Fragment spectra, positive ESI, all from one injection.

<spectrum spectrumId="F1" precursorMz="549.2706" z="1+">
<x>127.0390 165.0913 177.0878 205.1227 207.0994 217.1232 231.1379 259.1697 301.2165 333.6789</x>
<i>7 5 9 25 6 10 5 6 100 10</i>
<annotation>"C6H7O3+" "C10H13O2+" "" "C13H17O2+" "" "C14H17O2+" "C15H19O2+" "C17H23O2+" "C20H29O2+" ""</annotation>
</spectrum>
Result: Tentative composition C29H41O10+. It comes off at 342 s.

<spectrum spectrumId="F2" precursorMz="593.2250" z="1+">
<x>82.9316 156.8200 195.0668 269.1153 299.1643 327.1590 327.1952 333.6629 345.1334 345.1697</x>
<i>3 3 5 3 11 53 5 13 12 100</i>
<annotation>"" "" "" "" "C19H23O3+" "C20H23O4+" "C21H27O3+" "" "C19H21O6+" "C20H25O5+"</annotation>
</spectrum>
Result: Tentative composition C29H37O13+. Another ion of the same compound would help confirm this. It comes off at 341 s.

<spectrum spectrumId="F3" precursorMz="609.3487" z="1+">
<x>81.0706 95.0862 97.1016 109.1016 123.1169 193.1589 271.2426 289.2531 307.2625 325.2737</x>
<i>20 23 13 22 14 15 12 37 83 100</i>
<annotation>"C6H9+" "C7H11+" "C7H13+" "C8H13+" "C9H15+" "C13H21O+" "C20H31+" "C20H33O+" "C20H35O2+" "C20H37O3+"</annotation>
</spectrum>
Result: Tentative composition C29H53O13+. Another ion of the same compound would help confirm this. It comes off at 338 s.

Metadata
Organism or sample type: Harpagophytum procumbens
Acquired on: Orbitrap Fusion
Sample: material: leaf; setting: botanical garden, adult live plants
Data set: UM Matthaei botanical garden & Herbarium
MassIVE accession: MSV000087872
